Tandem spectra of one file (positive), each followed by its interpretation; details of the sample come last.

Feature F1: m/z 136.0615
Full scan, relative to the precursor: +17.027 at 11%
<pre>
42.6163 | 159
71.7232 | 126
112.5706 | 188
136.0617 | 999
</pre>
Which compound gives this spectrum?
Ion formula C5H6N5+; adduct and structure open. A better scan would help confirm this. tR 14.2 min. CE 50.

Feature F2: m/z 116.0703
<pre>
70.0650 | 999 [C4H8N+]
72.0808 | 756 [C4H10N+]
84.0151 | 209
93.9646 | 169
98.0966 | 303
116.0702 | 333 [precursor]
</pre>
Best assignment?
Ion C5H10NO2+, likely [M+H]+ of C5H9NO2; structure open. (p = 0.85) The spectrum may be mixed. tR 14.2 min. CE 50.

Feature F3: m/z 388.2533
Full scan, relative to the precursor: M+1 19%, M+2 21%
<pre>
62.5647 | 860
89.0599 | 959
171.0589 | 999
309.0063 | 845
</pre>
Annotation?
Ion formula probably C16H38NO9+. A better scan would help confirm this. Some main peaks are unassigned, so the spectrum may be mixed. tR 14.2 min. CE 50.

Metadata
Instrument: Thermo Orbitrap Exploris 240
This injection: run type: blank
Project: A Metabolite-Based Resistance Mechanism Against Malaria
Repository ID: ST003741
